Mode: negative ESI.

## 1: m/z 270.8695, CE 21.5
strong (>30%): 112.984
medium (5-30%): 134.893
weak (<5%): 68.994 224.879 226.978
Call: Reads as inorganic or metal-containing ion. The spectrum may be mixed. Eluted at 1652 s.

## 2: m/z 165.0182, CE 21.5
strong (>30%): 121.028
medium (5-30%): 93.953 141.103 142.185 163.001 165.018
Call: Mass differences fit CO2 to 121.028. Eluted at 1840 s.

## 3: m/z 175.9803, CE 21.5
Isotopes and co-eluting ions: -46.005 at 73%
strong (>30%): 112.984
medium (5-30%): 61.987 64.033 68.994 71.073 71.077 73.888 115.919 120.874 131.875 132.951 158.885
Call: Reads as inorganic or metal-containing ion. Eluted at 1782 s.

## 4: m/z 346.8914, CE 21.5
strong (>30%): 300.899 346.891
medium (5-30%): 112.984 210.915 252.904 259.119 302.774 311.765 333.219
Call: Reads as inorganic or metal-containing ion. Eluted at 1717 s.

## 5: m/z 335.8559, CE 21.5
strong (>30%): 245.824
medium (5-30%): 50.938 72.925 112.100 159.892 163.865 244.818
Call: Reads as inorganic or metal-containing ion. Eluted at 1652 s.

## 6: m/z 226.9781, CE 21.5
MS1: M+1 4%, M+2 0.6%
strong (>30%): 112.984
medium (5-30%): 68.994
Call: Reads as inorganic or metal-containing ion. Eluted at 1753 s.

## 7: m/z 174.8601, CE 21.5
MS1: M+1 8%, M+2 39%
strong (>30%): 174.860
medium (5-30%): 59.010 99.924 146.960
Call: Reads as inorganic or metal-containing ion. Eluted at 2023 s.

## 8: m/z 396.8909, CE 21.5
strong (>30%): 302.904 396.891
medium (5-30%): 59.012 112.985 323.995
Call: Reads as inorganic or metal-containing ion. Eluted at 1789 s.

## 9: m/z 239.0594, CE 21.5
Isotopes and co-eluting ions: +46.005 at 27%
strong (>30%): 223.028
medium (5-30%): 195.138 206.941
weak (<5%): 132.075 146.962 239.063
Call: Candidate ion formulas, none certain: C8H15O6S-, score 0.49. Eluted at 1438 s.

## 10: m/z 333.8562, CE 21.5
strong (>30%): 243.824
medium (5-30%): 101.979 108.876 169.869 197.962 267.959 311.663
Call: Reads as inorganic or metal-containing ion. Eluted at 1997 s.

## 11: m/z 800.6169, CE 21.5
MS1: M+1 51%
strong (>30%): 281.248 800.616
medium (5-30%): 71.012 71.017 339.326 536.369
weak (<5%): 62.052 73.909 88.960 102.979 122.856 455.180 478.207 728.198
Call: Ion C45H87NO8P-, likely [M-H]- of C45H88NO8P; structure open. Class: Glycerophospholipids. This scan alone may not settle the call. Eluted at 1308 s.
Peaks: 800.616 C45H87NO8P- (precursor); 339.326 C22H43O2-; 281.248 C18H33O2-

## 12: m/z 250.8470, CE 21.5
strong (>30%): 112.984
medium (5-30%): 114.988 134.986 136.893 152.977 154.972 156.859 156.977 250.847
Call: Reads as inorganic or metal-containing ion. The spectrum may be mixed. Eluted at 1752 s.

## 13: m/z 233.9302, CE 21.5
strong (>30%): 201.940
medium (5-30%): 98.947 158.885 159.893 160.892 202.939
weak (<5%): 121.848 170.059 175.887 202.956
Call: Reads as inorganic or metal-containing ion. Eluted at 2135 s.

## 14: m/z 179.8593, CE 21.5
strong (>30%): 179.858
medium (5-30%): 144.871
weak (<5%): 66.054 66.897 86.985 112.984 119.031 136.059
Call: Reads as inorganic or metal-containing ion. The spectrum may be mixed. Eluted at 1847 s.

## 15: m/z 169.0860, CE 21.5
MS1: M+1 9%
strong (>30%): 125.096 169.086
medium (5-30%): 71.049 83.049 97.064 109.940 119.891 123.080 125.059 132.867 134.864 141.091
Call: Mass differences fit CO2 to 125.096, CH2O2 to 123.080. Eluted at 1784 s.

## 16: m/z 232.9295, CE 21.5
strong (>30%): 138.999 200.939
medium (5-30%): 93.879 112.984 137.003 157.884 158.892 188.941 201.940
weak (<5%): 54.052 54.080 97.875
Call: Reads as inorganic or metal-containing ion. The spectrum may be mixed. Eluted at 2135 s.

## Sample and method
Sample origin: Solanum lycopersicum
Acquired on: Thermo Q Exactive Plus Orbitrap
This injection: extract: isopropanol/chloroform/methanol lipid extraction; material: roots; treatment: control (no waterlogging); method: C30 reversed phase, negative mode; strain: Moneymaker
Study: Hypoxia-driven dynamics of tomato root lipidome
